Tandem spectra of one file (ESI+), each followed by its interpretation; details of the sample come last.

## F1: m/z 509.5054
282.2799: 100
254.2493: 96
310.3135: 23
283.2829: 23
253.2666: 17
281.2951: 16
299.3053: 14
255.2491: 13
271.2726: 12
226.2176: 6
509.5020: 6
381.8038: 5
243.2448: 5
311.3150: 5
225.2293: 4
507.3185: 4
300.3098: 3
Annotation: Main product ions: 282.2799 C18H36NO+, 281.2951 C18H37N2+, 254.2493 C16H32NO+. [M+H]+ of C32H64N2O2; a weak lead is N-[2-(tetradecanoylamino)ethyl]hexadecanamide, CCCCCCCCCCCCCCCC(=O)NCCNC(=O)CCCCCCCCCCCCC or something close to it. Class: Fatty Acyls. (p = 0.50). Observed at 11.2 min.
Structure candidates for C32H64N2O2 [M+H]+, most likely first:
- 50% N-[2-(tetradecanoylamino)ethyl]hexadecanamide, CCCCCCCCCCCCCCCC(=O)NCCNC(=O)CCCCCCCCCCCCC
- 50% none of these

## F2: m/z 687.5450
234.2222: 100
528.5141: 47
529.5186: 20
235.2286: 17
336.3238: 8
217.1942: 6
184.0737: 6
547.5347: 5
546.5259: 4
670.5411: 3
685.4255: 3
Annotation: Assigned ions: 528.5141 C36H66NO+, 336.3238 C22H42NO+, 234.2222 C16H28N+. Likely the lipid PE-Cer 36:2;O2 (C38H75N2O6P, [M+H]+). (p = 0.81). Observed at 9.4 min.

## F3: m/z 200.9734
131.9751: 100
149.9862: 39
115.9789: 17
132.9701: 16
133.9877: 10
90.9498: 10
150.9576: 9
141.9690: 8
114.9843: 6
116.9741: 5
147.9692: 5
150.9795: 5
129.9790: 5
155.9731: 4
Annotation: Likely inorganic or metal-containing ion. (p = 0.80). Observed at 13.4 min.

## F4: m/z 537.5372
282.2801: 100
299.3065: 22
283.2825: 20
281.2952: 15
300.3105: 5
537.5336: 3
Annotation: [M+H]+ of C34H68N2O2; a weak lead is N-[2-(hexadecanoylamino)ethyl]hexadecanamide, CCCCCCCCCCCCCCCC(=O)NCCNC(=O)CCCCCCCCCCCCCCC or something close to it. Class: Fatty Acyls. (p = 0.68). Observed at 12.0 min.
Structure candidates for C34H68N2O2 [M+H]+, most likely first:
- 68% N-[2-(hexadecanoylamino)ethyl]hexadecanamide, CCCCCCCCCCCCCCCC(=O)NCCNC(=O)CCCCCCCCCCCCCCC
- 32% none of these

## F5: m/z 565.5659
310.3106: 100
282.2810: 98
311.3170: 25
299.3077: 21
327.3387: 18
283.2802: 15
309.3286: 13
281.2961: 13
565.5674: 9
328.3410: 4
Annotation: Best ion formula, uncertain: C36H73N2O2+. The call may need more than this one scan. Observed at 8.8 min.

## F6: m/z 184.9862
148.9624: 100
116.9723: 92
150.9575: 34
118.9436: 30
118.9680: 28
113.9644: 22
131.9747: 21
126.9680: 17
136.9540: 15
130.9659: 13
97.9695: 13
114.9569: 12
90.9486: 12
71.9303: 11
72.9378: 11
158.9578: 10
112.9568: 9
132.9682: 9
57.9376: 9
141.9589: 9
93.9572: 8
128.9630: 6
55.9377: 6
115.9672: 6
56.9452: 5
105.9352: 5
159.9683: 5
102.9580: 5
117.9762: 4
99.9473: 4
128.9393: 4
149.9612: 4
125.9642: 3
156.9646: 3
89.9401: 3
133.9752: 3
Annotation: Likely inorganic or metal-containing ion. (p = 0.80). Observed at 13.3 min.

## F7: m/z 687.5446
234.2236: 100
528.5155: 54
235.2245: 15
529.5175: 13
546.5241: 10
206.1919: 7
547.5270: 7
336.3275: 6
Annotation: Composition C38H76N2O6P+; not identified further. Observed at 9.4 min.

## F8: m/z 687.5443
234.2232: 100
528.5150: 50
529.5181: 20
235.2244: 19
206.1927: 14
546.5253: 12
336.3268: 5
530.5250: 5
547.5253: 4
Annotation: Mass differences fit C2H8NO4P to 546.5253. Likely the lipid PE-Cer 36:2;O2 (C38H75N2O6P, [M+H]+). (p = 0.83). Observed at 9.5 min.

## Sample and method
Mass spectrometer: maXis
Method: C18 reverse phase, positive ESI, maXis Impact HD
Run type: blank
Title: GFOP - Food - Italy - Italy plate2
